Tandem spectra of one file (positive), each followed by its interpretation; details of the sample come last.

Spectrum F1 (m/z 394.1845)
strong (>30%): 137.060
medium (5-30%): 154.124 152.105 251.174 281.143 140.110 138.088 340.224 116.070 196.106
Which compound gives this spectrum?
Best ion formula, uncertain: C20H28NO7+. Confidence 0.57. Elutes at 15.8 min.
Fragment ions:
  281.143 C18H19NO2+•
  154.124 C9H16NO+
  137.060 C8H9O2+

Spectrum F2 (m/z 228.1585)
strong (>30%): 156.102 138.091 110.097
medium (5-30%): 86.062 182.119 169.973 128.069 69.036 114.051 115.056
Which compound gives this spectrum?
The ion is C12H22NO3+. This scan alone may not settle the call. Confidence 0.96. Elutes at 15.7 min.
Fragment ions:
  156.102 C8H14NO2+
  138.091 C8H12NO+
  110.097 C7H12N+

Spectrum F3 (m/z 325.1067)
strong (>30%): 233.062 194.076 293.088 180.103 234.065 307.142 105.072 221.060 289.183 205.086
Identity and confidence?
Ion C19H17O5+, likely [M+H]+ of C19H16O5; structure open. Some main peaks are unassigned, so the spectrum may be mixed. Elutes at 15.6 min.

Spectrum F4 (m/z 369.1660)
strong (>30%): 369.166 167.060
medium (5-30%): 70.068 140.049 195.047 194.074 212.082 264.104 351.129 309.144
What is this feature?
Neutral losses: C2H4O2 to 309.144. Elutes at 15.7 min.

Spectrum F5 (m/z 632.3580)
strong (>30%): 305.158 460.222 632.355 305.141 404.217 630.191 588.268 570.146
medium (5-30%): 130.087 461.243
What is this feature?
Fragments with one fitting formula: 130.087 C6H12NO2+. Elutes at 15.5 min.

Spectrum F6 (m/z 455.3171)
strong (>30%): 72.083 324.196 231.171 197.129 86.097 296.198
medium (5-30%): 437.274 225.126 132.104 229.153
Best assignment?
Fragments with one fitting formula: 86.097 C5H12N+. Elutes at 15.5 min.

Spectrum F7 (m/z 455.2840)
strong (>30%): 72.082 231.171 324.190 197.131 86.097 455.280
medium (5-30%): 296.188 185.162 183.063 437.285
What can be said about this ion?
Ion C22H39N4O6+, likely [M+H]+ of C22H38N4O6; structure open. Confidence 0.85. Elutes at 15.6 min.
Fragment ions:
  324.190 C16H26N3O4+
  296.188 C19H24N2O+•
  231.171 C11H23N2O3+
  183.063 C7H9N3O3+•
  86.097 C5H12N+
  72.082 C4H10N+

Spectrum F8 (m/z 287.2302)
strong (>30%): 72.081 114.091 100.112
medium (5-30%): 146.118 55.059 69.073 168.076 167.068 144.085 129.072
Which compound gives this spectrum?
Formula candidates: C15H31N2O3+, score 0.19. Fragments with one fitting formula: 72.081 C4H10N+. Elutes at 15.7 min.

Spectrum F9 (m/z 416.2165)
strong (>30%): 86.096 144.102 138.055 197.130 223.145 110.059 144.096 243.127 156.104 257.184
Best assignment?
Fragments with one fitting formula: 86.096 C5H12N+. Elutes at 15.7 min.

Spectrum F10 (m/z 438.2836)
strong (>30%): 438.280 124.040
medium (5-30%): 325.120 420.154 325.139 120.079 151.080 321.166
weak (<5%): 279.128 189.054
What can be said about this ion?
Fragments with one fitting formula: 124.040 C6H6NO2+. Elutes at 15.8 min.

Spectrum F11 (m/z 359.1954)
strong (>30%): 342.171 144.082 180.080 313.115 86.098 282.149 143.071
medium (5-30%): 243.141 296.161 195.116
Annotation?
Best ion formula, uncertain: C20H27N2O4+. Elutes at 15.6 min.

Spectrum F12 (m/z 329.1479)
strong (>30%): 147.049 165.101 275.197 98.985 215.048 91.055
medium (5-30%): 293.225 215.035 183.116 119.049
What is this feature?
Fragments with one fitting formula: 91.055 C7H7+. Elutes at 15.5 min.

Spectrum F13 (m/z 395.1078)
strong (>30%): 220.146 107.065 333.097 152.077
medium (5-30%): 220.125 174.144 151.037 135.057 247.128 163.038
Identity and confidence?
The ion is C20H20NaO7+. This ion alone may not settle the call. Elutes at 15.6 min.

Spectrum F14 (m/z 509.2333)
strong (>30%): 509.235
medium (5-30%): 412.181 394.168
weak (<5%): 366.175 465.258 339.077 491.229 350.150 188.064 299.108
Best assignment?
Ion C25H34N4NaO6+, likely [M+Na]+ of C25H34N4O6; structure open. Class: Polypeptides. This ion alone may not settle the call. Confidence 0.89. Elutes at 15.5 min.
Fragment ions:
  509.235 C25H34N4NaO6+ precursor
  491.229 C25H32N4NaO5+
  394.168 C23H24NO5+
  366.175 C16H27N2NaO6+•
  188.064 C4H11N3NaO4+

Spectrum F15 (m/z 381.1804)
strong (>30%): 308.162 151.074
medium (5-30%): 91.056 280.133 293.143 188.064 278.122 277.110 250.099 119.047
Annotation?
Best ion formula, uncertain: C22H25N2O4+. This scan alone may not settle the call. Elutes at 15.5 min.

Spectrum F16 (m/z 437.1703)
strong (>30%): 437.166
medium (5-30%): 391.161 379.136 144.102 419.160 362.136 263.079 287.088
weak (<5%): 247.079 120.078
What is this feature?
Neutral losses: H2O to 419.160. Elutes at 15.7 min.

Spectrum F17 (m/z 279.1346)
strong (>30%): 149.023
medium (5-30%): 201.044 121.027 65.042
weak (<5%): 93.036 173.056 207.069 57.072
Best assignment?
Best ion formula, uncertain: C14H19N2O4+. Confidence 0.61. Elutes at 15.6 min.
Fragment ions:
  149.023 C8H5O3+

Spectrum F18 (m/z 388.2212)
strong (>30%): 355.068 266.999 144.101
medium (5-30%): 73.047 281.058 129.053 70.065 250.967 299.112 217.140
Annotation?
Fragments with one fitting formula: 70.065 C4H8N+. Elutes at 15.7 min.

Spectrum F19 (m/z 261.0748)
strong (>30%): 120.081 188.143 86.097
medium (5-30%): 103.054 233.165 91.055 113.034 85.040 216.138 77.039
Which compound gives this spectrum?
Fragments with one fitting formula: 113.034 C4H5N2O2+, 103.054 C8H7+, 91.055 C7H7+, 86.097 C5H12N+, 85.040 C3H5N2O+, 77.039 C6H5+. Elutes at 15.7 min.

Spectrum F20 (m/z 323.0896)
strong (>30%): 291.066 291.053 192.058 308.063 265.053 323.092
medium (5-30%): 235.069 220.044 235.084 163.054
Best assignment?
Neutral losses: CH4O to 291.066. Elutes at 15.6 min.

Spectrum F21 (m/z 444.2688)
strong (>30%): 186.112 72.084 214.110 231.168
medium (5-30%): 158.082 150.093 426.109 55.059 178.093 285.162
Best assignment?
Unassigned. Elutes at 15.6 min.

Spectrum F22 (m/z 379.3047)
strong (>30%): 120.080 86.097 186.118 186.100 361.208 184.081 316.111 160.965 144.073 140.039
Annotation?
Fragments with one fitting formula: 86.097 C5H12N+. Elutes at 15.7 min.

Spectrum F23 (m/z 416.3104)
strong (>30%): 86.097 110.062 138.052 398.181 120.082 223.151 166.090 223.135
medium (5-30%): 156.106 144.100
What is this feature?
Fragments with one fitting formula: 120.082 C8H10N+, 86.097 C5H12N+. Elutes at 15.7 min.

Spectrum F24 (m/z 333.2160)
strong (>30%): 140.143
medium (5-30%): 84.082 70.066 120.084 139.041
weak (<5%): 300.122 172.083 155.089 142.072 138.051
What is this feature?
Formula candidates: C19H29N2O3+, score 0.22. Fragments with one fitting formula: 140.143 C9H18N+. Elutes at 15.6 min.

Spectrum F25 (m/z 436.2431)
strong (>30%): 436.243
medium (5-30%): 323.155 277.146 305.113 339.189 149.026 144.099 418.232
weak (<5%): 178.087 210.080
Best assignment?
Not annotated. Elutes at 15.7 min.

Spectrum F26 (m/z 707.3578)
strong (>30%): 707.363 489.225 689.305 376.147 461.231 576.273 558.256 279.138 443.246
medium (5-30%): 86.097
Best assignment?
Fragments with one fitting formula: 86.097 C5H12N+. Elutes at 15.5 min.

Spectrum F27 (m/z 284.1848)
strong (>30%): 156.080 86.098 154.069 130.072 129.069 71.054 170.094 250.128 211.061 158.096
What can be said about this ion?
Best ion formula, uncertain: C15H26NO4+. Some main peaks are unassigned, so the spectrum may be mixed. Elutes at 15.7 min.

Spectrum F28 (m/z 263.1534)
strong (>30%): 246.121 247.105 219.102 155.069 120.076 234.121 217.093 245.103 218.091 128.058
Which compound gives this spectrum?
The ion is C18H19N2+. This scan alone may not settle the call. Some main peaks are unassigned, so the spectrum may be mixed. Elutes at 15.5 min.

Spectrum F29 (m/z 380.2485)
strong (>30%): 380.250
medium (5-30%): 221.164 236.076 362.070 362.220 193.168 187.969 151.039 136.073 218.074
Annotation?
No annotation. Elutes at 15.5 min.

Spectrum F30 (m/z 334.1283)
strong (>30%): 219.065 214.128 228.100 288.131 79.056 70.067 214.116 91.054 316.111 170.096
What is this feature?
Fragments with one fitting formula: 91.054 C7H7+. Elutes at 15.5 min.

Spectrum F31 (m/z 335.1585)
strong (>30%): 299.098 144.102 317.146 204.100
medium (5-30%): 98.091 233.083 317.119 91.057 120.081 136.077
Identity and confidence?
Fragments with one fitting formula: 136.077 C8H10NO+, 120.081 C8H10N+. Elutes at 15.7 min.

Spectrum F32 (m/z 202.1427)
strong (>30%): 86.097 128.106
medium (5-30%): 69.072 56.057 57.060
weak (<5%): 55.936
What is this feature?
Ion C10H20NO3+, likely [M+H]+ of C10H19NO3; structure open. Confidence 0.86. Elutes at 15.6 min.
Fragment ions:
  128.106 C7H14NO+
  86.097 C5H12N+
Ranked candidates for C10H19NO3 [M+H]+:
  3-methyl-2-(2-methylpropanoylamino)pentanoic acid, CCC(C)C(NC(=O)C(C)C)C(=O)O (16%)
  ethyl (2S,3S)-2-acetamido-3-methylpentanoate, CCOC(=O)C(NC(C)=O)C(C)CC (5%)
  ethyl (2S)-2-acetamido-4-methylpentanoate, CCOC(=O)C(CC(C)C)NC(C)=O (4%)
  other (75%)

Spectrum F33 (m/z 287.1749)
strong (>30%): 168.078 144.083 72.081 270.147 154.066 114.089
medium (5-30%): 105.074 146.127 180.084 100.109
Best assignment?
Ion C17H23N2O2+, likely [M+H]+ of C17H22N2O2; structure open. Some main peaks are unassigned, so the spectrum may be mixed. Elutes at 15.7 min.

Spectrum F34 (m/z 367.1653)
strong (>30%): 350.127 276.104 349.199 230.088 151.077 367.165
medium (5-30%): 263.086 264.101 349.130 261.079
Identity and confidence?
Neutral losses: C3H9NO2 to 276.104. Fragments with one fitting formula: 151.077 C9H11O2+. Elutes at 15.7 min.

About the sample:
Source given for the study: vinegar
Instrument: Agilent 5977B,  TripleTOF5600
Material: commercial vinegar
Title: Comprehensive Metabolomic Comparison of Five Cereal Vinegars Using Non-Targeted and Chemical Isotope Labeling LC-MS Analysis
